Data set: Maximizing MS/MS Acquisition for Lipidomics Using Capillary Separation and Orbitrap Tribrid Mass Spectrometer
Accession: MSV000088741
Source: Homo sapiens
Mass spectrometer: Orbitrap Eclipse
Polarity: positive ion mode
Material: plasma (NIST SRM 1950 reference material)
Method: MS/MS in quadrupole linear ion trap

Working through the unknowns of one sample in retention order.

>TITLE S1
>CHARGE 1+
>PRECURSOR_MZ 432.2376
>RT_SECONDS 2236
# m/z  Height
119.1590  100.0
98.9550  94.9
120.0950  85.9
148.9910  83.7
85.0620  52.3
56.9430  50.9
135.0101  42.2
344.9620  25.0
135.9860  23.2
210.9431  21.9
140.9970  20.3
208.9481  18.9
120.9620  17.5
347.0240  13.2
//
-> Ion formula probably C24H34NO6+. A better scan would help confirm this. Some main peaks are unassigned, so the spectrum may be mixed.

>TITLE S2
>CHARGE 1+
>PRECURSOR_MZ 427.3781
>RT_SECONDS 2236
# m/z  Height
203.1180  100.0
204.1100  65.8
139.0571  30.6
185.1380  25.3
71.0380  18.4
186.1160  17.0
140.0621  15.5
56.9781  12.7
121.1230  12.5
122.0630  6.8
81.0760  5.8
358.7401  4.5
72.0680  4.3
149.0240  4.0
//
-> Ion formula C26H51O4+; adduct and structure open. A better scan would help confirm this. Some main peaks are unassigned, so the spectrum may be mixed.

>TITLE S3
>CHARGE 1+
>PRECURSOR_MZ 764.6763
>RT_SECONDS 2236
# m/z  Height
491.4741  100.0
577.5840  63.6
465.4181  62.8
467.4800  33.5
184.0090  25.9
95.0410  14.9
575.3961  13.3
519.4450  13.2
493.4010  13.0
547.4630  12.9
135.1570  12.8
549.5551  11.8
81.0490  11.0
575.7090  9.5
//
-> Ion formula probably C47H90NO6+.

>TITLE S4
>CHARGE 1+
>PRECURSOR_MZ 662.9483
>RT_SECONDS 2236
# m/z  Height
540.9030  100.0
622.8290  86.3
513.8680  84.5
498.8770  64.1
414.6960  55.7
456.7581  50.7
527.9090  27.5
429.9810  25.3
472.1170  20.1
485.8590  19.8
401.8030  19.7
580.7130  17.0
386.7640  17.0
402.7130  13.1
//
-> Likely inorganic or metal-containing ion.

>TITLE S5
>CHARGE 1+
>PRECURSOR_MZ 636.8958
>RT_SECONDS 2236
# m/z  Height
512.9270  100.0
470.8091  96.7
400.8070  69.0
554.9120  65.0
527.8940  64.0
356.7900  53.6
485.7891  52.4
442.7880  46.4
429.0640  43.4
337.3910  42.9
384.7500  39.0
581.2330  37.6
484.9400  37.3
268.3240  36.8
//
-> Likely inorganic or metal-containing ion.

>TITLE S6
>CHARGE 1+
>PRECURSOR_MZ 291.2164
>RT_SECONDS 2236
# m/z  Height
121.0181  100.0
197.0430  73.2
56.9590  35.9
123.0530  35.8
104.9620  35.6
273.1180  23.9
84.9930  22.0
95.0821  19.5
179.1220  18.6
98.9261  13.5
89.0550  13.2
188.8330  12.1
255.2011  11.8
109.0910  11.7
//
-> Not annotated.

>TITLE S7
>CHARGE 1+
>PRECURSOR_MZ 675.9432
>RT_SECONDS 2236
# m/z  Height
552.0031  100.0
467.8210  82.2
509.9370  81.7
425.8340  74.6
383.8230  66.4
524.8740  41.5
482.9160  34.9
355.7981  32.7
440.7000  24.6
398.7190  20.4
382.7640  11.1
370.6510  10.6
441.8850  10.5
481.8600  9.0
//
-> Likely inorganic or metal-containing ion.

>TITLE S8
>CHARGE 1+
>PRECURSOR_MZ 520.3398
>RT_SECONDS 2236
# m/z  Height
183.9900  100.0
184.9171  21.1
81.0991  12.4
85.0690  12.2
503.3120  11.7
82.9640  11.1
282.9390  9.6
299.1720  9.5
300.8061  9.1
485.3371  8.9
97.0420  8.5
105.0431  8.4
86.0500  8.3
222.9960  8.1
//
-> Ion formula C26H51NO7P+; adduct and structure open. A better scan would help confirm this. Some main peaks are unassigned, so the spectrum may be mixed.

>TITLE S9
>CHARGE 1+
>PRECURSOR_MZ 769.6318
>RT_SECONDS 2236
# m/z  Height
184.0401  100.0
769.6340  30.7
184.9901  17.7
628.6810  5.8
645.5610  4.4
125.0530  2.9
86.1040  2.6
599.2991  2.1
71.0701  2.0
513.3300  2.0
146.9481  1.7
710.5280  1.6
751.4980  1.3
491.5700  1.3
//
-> Ion formula probably C47H86NaO6+. This ion alone may not settle the call. Some main peaks are unassigned, so the spectrum may be mixed.

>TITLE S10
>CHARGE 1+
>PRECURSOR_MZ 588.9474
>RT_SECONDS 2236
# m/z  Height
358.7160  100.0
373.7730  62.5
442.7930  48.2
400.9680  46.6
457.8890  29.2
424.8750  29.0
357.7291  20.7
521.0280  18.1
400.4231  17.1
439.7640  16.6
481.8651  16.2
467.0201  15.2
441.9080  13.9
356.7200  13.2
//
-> Likely inorganic or metal-containing ion.

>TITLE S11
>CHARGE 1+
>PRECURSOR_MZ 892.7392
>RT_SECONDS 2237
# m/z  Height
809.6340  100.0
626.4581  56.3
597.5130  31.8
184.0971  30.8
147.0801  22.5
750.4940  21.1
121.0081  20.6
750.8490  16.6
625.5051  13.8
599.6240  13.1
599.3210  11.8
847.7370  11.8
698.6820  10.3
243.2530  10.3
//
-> Peaks explained: 184.0971 C9H14NO3+, 147.0801 C10H11O+. Ion formula probably C57H98NO6+. Some main peaks are unassigned, so the spectrum may be mixed.

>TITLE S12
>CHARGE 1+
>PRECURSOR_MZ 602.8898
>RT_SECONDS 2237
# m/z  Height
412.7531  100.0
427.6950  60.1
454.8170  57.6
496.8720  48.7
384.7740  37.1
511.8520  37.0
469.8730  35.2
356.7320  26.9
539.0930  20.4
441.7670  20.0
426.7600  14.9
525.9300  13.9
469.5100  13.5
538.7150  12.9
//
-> Likely inorganic or metal-containing ion.

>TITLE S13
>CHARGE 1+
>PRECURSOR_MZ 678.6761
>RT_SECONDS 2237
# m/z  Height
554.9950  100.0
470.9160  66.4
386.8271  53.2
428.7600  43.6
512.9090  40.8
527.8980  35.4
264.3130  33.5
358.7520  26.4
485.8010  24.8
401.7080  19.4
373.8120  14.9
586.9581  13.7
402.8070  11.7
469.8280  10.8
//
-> Ion formula C44H88NO3+; adduct and structure open. A better scan would help confirm this. Some main peaks are unassigned, so the spectrum may be mixed.

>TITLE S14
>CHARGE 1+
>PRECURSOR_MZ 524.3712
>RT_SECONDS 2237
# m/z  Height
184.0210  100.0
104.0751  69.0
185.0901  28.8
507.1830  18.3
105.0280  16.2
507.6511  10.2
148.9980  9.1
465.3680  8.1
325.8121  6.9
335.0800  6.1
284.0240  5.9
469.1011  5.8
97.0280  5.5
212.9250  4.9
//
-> Peaks explained: 465.3680 C25H54O5P+, 97.0280 C5H5O2+. Ion formula probably C26H55NO7P+. Some main peaks are unassigned, so the spectrum may be mixed.

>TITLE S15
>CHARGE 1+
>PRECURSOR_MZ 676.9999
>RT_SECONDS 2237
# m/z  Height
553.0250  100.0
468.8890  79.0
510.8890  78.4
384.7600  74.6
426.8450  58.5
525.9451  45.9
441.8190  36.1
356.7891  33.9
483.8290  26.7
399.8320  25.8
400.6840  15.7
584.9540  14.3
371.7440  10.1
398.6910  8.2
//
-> Likely inorganic or metal-containing ion.

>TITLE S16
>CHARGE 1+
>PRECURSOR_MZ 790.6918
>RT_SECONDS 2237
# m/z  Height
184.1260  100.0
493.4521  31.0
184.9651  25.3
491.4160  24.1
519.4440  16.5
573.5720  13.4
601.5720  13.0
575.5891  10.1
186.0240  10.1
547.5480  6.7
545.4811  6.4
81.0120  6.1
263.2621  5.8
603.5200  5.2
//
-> Ion formula probably C49H92NO6+.

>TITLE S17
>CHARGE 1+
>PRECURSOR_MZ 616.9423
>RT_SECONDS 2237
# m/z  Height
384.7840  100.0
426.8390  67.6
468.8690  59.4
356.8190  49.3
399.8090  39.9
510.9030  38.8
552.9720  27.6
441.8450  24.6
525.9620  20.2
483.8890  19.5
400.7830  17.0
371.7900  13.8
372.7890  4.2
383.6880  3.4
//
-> Likely inorganic or metal-containing ion.

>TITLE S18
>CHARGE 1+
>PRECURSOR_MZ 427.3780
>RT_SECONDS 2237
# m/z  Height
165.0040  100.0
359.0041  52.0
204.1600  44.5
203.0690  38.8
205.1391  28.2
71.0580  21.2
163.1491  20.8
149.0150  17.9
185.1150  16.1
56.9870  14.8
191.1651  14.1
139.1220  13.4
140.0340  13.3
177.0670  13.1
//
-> Ion formula C26H51O4+; adduct and structure open. A better scan would help confirm this. Some main peaks are unassigned, so the spectrum may be mixed.

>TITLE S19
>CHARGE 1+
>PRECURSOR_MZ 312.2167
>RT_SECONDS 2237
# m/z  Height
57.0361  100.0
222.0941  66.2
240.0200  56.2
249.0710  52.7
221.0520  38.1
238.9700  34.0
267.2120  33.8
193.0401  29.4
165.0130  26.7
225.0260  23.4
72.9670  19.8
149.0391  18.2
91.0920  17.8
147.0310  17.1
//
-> Ion formula probably C17H30NO4+. Some main peaks are unassigned, so the spectrum may be mixed.

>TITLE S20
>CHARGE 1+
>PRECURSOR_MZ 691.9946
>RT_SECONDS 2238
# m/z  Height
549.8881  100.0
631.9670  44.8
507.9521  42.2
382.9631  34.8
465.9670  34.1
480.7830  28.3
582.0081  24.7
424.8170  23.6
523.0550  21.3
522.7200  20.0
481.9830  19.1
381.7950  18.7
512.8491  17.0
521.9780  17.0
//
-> Likely inorganic or metal-containing ion.

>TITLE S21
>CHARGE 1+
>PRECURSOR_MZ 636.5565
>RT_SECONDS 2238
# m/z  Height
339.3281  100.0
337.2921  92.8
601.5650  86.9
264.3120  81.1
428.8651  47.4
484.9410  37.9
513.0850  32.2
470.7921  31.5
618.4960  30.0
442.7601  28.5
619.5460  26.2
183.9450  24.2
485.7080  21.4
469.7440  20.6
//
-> Ion formula probably C39H74NO5+. A better scan would help confirm this. Some main peaks are unassigned, so the spectrum may be mixed.

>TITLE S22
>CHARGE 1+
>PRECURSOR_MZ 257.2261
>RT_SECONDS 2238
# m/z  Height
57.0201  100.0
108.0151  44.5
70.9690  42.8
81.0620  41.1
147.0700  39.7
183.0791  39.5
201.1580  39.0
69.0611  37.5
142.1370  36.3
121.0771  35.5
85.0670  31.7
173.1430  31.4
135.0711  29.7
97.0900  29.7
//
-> Not annotated.

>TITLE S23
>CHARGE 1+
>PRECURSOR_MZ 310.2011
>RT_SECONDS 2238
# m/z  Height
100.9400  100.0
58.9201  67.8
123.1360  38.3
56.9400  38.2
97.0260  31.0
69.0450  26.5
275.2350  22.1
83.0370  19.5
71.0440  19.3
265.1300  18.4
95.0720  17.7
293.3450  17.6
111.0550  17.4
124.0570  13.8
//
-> Ion formula probably C17H28NO4+. Some main peaks are unassigned, so the spectrum may be mixed.

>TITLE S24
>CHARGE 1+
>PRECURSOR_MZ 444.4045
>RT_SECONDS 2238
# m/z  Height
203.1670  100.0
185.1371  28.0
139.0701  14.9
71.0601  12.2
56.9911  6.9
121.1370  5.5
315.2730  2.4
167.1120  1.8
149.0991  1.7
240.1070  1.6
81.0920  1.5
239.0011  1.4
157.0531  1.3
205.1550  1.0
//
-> Ion formula probably C26H54NO4+. Likely class: Fatty Acyls.

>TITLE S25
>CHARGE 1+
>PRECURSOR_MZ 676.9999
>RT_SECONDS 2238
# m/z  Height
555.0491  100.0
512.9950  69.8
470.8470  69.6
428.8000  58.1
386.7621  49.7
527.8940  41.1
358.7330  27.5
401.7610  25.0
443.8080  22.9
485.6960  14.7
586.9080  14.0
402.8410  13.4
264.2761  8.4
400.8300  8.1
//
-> Likely inorganic or metal-containing ion.

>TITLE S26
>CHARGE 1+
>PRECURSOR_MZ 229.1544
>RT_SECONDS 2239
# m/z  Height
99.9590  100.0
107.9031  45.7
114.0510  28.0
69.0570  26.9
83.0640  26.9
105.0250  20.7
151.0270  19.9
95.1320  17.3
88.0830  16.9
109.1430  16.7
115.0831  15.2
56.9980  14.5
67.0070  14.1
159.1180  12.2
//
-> Ion formula probably C11H21N2O3+. A better scan would help confirm this.

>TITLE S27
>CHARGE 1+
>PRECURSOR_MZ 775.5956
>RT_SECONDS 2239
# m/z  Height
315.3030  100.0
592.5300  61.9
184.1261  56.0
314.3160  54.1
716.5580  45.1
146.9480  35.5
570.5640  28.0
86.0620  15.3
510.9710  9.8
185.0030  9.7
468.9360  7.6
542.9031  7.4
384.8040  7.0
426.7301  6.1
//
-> Fragment formulas: 592.5300 C37H70NO4+, 315.3030 C23H39+. Probably PC 34:2, C42H80NO8P, as [M+NH4]+.

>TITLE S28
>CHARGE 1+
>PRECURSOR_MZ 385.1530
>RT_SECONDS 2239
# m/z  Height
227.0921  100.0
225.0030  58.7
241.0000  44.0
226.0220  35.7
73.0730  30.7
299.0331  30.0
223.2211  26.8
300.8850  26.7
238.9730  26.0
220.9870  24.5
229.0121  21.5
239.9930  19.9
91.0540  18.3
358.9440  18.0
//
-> Not annotated.

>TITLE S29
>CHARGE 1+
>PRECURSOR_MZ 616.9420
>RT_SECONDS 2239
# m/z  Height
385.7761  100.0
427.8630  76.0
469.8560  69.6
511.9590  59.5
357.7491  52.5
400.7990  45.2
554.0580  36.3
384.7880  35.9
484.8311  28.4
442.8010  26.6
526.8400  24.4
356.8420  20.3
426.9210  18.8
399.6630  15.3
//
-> Likely inorganic or metal-containing ion.
